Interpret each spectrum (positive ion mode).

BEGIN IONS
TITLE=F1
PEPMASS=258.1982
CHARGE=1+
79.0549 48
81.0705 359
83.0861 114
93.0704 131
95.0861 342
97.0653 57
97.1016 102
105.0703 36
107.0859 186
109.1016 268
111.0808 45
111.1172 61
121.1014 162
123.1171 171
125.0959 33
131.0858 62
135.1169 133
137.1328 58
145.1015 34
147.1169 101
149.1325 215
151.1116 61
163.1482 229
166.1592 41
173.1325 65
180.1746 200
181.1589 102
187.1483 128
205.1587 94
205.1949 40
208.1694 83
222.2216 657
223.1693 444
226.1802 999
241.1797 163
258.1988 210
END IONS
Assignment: Losses from the precursor: HCl to 222.2216. Low-mass fragments fit 173.1325 C13H17+, 163.1482 C12H19+, 149.1325 C11H17+, 147.1169 C11H15+, 137.1328 C10H17+, 135.1169 C10H15+, 131.0858 C10H11+, 123.1171 C9H15+, 111.1172 C8H15+, 109.1016 C8H13+, 107.0859 C8H11+, 97.1016 C7H13+, 95.0861 C7H11+, 93.0704 C7H9+, 83.0861 C6H11+, 81.0705 C6H9+. tR 548 s.

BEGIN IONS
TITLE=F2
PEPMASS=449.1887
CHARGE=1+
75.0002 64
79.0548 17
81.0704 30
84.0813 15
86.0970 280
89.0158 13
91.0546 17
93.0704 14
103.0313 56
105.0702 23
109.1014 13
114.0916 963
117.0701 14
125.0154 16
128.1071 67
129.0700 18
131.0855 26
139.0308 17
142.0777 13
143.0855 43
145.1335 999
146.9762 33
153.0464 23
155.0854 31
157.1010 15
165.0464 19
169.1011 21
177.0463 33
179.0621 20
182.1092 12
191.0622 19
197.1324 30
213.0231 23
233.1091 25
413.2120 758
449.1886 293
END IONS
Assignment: Low-mass fragments fit 145.1335 C7H17N2O+, 128.1071 C7H14NO+, 114.0916 C6H12NO+, 86.0970 C5H12N+. Possible markers: 86.0970 (leucine or isoleucine immonium). tR 550 s.

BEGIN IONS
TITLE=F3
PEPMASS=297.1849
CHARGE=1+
81.0705 190 C6H9+
91.0547 125 C7H7+
93.0704 131 C7H9+
95.0497 276 C6H7O+
95.0860 226 C7H11+
97.0653 104 C6H9O+
99.0446 155 C5H7O2+
105.0702 130 C8H9+
107.0859 174 C8H11+
109.1016 134 C8H13+
119.0858 427 C9H11+
121.1014 177
123.1172 93 C9H15+
131.0858 145 C10H11+
133.1013 233
135.0805 106 C9H11O+
145.1012 233
147.1168 155 C11H15+
157.1015 107 C12H13+
159.1168 216 C12H15+
171.1169 106 C13H15+
173.1329 116 C13H17+
183.1168 111 C14H15+
195.1170 125 C15H15+
197.1329 117 C15H17+
201.1635 93 C15H21+ loss of C5H4O2
209.1329 177 C16H17+ loss of C4H8O2
219.1381 93 C14H19O2+ loss of C6H6
219.1741 169
223.2251 93
237.1286 105 C17H17O+ loss of C3H8O
237.1650 126 C18H21+ loss of C2H4O2
251.1795 217 C19H23+ loss of CH2O2
261.1854 268
279.1967 545
297.1854 999 C20H25O2+ precursor
END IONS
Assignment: Ion formula C20H25O2+; adduct and structure open. Estimated probability 0.99. tR 548 s.

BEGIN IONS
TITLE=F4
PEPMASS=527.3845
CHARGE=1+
79.0552 48 C6H7+
81.0708 87 C6H9+
85.0653 55 C5H9O+
91.0552 52 C7H7+
93.0706 96 C7H9+
95.0501 57 C6H7O+
95.0862 82 C7H11+
97.0655 46 C6H9O+
105.0705 59 C8H9+
107.0861 73 C8H11+
109.0655 81 C7H9O+
109.1017 82 C8H13+
117.0709 38 C9H9+
119.0861 96 C9H11+
121.0650 47 C8H9O+
121.1017 53
125.0963 37 C8H13O+
131.0860 55 C10H11+
133.1015 58
135.0812 52 C9H11O+
137.0964 40 C9H13O+
145.1017 64
149.0961 38 C10H13O+
157.1019 37 C12H13+
159.0811 42 C11H11O+
165.0922 42 C10H13O2+
171.1177 39 C13H15+
173.1333 40 C13H17+
187.1129 49 C13H15O+
199.1119 39 C14H15O+
215.1440 40 C15H19O+
225.1278 41 C16H17O+
227.1076 39 C15H15O2+
491.2436 49
509.3778 116
527.3879 999 C32H51N2O4+ precursor
END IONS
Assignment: Ion formula probably C32H51N2O4+. This scan alone may not settle the call. Estimated probability 0.80. tR 545 s.

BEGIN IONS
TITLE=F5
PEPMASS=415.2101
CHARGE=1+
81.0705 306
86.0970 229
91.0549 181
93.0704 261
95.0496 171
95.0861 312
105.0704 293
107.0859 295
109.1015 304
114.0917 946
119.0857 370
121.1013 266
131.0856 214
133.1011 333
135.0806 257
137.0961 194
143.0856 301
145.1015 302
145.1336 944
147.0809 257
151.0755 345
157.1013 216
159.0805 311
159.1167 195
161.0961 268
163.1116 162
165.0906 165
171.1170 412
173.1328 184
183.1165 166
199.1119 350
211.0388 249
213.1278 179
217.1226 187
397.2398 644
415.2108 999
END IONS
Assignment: Low-mass fragments fit 173.1328 C13H17+, 171.1170 C13H15+, 161.0961 C11H13O+, 159.0805 C11H11O+, 157.1013 C12H13+, 145.1336 C7H17N2O+, 143.0856 C11H11+, 137.0961 C9H13O+, 135.0806 C9H11O+, 131.0856 C10H11+, 119.0857 C9H11+, 114.0917 C6H12NO+, 109.1015 C8H13+, 107.0859 C8H11+, 105.0704 C8H9+, 95.0861 C7H11+, 95.0496 C6H7O+, 93.0704 C7H9+, 91.0549 C7H7+, 86.0970 C5H12N+, 81.0705 C6H9+. Possible markers: 91.0549 (benzyl or tropylium), 86.0970 (leucine or isoleucine immonium). tR 542 s.

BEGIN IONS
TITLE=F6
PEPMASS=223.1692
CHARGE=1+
79.0549 101 C6H7+
81.0705 105 C6H9+
83.0498 30
83.0862 34
91.0548 56 C7H7+
93.0704 101 C7H9+
95.0860 101 C7H11+
97.0653 199 C6H9O+
105.0703 91 C8H9+
107.0859 109 C8H11+
109.0652 26
109.1015 54 C8H13+
111.0808 36
117.0702 26
119.0858 64 C9H11+
121.1014 155
123.0807 40 C8H11O+
125.0965 27
131.0857 125
135.0805 28
135.1169 39
137.0962 25
139.0754 46 C8H11O2+ loss of C6H12
145.1013 120
147.1169 253 C11H15+ loss of C3H8O2
149.0235 999
149.0962 35
159.1171 39
163.1118 56 C11H15O+ loss of C3H8O
163.1479 32
167.0340 55
177.0547 203
187.1482 225 C14H19+ loss of 2 H2O
205.1222 36
205.1588 40 C14H21O+ loss of H2O
223.1691 281 C14H23O2+ precursor
END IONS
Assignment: Ion formula C14H23O2+; adduct and structure open. Estimated probability 0.96. tR 546 s.

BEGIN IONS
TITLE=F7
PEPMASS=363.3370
79.0549 65 C6H7+
81.0705 475 C6H9+
84.0814 536 C5H10N+
86.0969 64 C5H12N+
93.0704 80 C7H9+
95.0496 62 C6H7O+
95.0862 210 C7H11+
98.0969 281 C6H12N+
105.0701 95 C8H9+
107.0862 103 C8H11+
109.0650 82 C7H9O+
109.1015 92 C8H13+
119.0858 99 C9H11+
121.1012 74
123.0809 71 C8H11O+
131.0857 67 C10H11+
133.1013 92
137.1326 148 C10H17+
145.1013 74
149.0960 69 C10H13O+
151.0752 71
155.1068 92
157.1013 87 C12H13+
183.1174 65 C14H15+
187.1111 68
195.1856 138 C12H23N2+
257.1532 76
266.2478 157 C17H32NO+ loss of C6H11N
271.1697 77
285.1481 70
299.1645 65
317.1751 97
327.1581 115
345.1698 116
345.2068 89
363.3370 999 C23H43N2O+ precursor
END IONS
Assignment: Ion formula probably C23H43N2O+. Estimated probability 0.59. tR 538 s.

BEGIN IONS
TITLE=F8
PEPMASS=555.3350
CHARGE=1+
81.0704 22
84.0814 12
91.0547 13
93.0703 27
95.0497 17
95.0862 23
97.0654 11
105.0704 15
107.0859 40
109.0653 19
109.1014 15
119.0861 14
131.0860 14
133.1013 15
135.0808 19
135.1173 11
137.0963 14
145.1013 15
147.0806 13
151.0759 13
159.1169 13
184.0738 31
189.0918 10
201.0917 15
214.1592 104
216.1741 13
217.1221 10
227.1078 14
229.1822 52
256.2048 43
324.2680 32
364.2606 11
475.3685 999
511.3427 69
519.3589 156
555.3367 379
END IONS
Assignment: Losses from the precursor: HCl to 519.3589. Ranked ion formulas (unconfirmed): C33H48ClN2O3+, score 0.08. tR 539 s.

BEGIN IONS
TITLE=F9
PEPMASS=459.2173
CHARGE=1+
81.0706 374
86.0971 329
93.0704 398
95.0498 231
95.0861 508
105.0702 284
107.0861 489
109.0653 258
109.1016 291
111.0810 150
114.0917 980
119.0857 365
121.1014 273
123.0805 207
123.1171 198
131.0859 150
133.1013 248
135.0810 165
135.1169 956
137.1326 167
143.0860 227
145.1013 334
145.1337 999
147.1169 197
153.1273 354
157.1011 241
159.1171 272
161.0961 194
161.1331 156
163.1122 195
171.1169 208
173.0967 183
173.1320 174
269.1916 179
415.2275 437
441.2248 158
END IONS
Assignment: Low-mass fragments fit 171.1169 C13H15+, 163.1122 C11H15O+, 161.1331 C12H17+, 161.0961 C11H13O+, 159.1171 C12H15+, 153.1273 C10H17O+, 147.1169 C11H15+, 145.1337 C7H17N2O+, 143.0860 C11H11+, 137.1326 C10H17+, 135.1169 C10H15+, 135.0810 C9H11O+, 131.0859 C10H11+, 123.1171 C9H15+, 123.0805 C8H11O+, 119.0857 C9H11+, 114.0917 C6H12NO+, 111.0810 C7H11O+, 109.1016 C8H13+, 109.0653 C7H9O+, 107.0861 C8H11+, 105.0702 C8H9+, 95.0861 C7H11+, 95.0498 C6H7O+, 93.0704 C7H9+, 86.0971 C5H12N+, 81.0706 C6H9+. Possible markers: 86.0971 (leucine or isoleucine immonium). tR 551 s.

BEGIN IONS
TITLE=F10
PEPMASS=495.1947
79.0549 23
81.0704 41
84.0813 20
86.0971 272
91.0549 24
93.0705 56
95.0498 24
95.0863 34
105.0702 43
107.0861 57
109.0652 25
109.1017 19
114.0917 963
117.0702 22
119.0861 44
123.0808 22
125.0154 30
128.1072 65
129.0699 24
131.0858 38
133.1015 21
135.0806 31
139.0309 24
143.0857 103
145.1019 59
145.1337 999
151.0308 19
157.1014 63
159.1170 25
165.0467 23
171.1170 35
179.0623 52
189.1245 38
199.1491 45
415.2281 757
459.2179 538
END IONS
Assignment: Low-mass fragments fit 157.1014 C12H13+, 145.1337 C7H17N2O+, 143.0857 C11H11+, 128.1072 C7H14NO+, 114.0917 C6H12NO+, 107.0861 C8H11+, 93.0705 C7H9+, 86.0971 C5H12N+. Possible markers: 86.0971 (leucine or isoleucine immonium). tR 549 s.

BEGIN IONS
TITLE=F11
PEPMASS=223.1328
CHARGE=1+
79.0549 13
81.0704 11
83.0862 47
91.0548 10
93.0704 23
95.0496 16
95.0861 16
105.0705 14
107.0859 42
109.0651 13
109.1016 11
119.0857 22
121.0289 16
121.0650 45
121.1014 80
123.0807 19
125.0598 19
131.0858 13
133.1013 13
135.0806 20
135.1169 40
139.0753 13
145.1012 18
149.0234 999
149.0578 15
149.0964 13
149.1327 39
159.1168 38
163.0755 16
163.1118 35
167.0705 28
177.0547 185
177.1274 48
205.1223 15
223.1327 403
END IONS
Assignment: C13H19O3+; most likely C13H18O3 as [M+H]+. No structure assigned. Some main peaks are unassigned, so the spectrum may be mixed. tR 542 s.

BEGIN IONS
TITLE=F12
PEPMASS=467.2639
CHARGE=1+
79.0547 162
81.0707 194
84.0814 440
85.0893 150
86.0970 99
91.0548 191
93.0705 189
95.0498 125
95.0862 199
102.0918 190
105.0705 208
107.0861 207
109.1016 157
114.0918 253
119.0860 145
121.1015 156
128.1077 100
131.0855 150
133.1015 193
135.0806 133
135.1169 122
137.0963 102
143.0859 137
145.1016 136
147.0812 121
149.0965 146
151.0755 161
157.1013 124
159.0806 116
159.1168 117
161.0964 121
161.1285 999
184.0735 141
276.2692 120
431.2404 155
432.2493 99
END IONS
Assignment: Low-mass fragments fit 161.1285 C7H17N2O2+, 157.1013 C12H13+, 149.0965 C10H13O+, 143.0859 C11H11+, 137.0963 C9H13O+, 135.1169 C10H15+, 135.0806 C9H11O+, 131.0855 C10H11+, 128.1077 C7H14NO+, 119.0860 C9H11+, 114.0918 C6H12NO+, 109.1016 C8H13+, 107.0861 C8H11+, 105.0705 C8H9+, 102.0918 C5H12NO+, 95.0862 C7H11+, 95.0498 C6H7O+, 93.0705 C7H9+, 91.0548 C7H7+, 86.0970 C5H12N+, 84.0814 C5H10N+, 79.0547 C6H7+. Possible markers: 91.0548 (benzyl or tropylium), 84.0814 (lysine or pipecolate immonium). tR 552 s.

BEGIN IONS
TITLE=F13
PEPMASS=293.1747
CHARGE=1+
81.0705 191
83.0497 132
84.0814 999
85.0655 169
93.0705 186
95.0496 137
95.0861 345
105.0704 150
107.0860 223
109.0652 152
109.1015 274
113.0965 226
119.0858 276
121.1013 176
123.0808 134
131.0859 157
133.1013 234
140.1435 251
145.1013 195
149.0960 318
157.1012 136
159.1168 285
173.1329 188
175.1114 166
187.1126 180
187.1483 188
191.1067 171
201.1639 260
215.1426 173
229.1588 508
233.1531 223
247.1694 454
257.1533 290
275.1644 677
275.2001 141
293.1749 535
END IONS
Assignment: Losses from the precursor: H2O to 275.1644, 2 H2O to 257.1533, CH2O2 to 247.1694, CH2O2 + H2O to 229.1588. Low-mass fragments fit 173.1329 C13H17+, 159.1168 C12H15+, 157.1012 C12H13+, 140.1435 C9H18N+, 131.0859 C10H11+, 123.0808 C8H11O+, 119.0858 C9H11+, 113.0965 C7H13O+, 109.1015 C8H13+, 109.0652 C7H9O+, 107.0860 C8H11+, 105.0704 C8H9+, 95.0861 C7H11+, 95.0496 C6H7O+, 93.0705 C7H9+, 85.0655 C5H9O+, 84.0814 C5H10N+, 83.0497 C5H7O+, 81.0705 C6H9+. Possible markers: 84.0814 (lysine or pipecolate immonium). tR 540 s.

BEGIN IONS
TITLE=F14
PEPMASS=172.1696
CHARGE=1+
88.0763 221 C4H10NO+ loss of C6H12
100.1126 44 C6H14N+ loss of C4H8O
101.1160 44
102.0918 112 C5H12NO+ loss of C5H10
109.1015 52 C8H13+ loss of C2H9NO
112.0398 17
116.1072 28 C6H14NO+ loss of C4H8
126.0920 18
157.0970 17
172.1696 999 C10H22NO+ precursor
END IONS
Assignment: C10H22NO+; most likely C10H21NO as [M+H]+. No structure assigned. This scan alone may not settle the call. Estimated probability 0.88. tR 544 s.
Possible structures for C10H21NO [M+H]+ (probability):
Decanamide, CCCCCCCCCC(N)=O (0.14)
not listed (0.86)

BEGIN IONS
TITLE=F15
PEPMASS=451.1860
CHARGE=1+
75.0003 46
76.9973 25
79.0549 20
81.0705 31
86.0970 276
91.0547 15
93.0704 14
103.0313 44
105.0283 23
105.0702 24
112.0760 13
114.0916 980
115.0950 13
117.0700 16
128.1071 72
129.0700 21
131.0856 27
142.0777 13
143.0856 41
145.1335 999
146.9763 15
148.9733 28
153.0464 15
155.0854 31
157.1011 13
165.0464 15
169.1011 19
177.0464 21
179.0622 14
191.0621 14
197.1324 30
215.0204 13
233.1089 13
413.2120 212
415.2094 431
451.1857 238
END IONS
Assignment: Low-mass fragments fit 145.1335 C7H17N2O+, 128.1071 C7H14NO+, 114.0916 C6H12NO+, 86.0970 C5H12N+. Possible markers: 86.0970 (leucine or isoleucine immonium). tR 549 s.

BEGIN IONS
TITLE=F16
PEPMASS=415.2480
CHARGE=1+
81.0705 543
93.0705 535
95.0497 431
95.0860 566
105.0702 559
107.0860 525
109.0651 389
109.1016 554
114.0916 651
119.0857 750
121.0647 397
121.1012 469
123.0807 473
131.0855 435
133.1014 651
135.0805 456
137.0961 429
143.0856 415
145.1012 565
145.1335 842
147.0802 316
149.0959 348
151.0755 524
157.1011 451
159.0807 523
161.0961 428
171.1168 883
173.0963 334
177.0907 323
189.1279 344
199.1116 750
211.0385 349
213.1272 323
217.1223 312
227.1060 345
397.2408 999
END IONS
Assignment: Low-mass fragments fit 173.0963 C12H13O+, 161.0961 C11H13O+, 145.1335 C7H17N2O+, 143.0856 C11H11+, 137.0961 C9H13O+, 135.0805 C9H11O+, 131.0855 C10H11+, 123.0807 C8H11O+, 121.0647 C8H9O+, 119.0857 C9H11+, 114.0916 C6H12NO+, 109.1016 C8H13+, 109.0651 C7H9O+, 107.0860 C8H11+, 105.0702 C8H9+, 95.0860 C7H11+, 95.0497 C6H7O+, 93.0705 C7H9+, 81.0705 C6H9+. tR 543 s.

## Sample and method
Source given for the study: environmental samples
Acquired on: Q Exactive
Preparation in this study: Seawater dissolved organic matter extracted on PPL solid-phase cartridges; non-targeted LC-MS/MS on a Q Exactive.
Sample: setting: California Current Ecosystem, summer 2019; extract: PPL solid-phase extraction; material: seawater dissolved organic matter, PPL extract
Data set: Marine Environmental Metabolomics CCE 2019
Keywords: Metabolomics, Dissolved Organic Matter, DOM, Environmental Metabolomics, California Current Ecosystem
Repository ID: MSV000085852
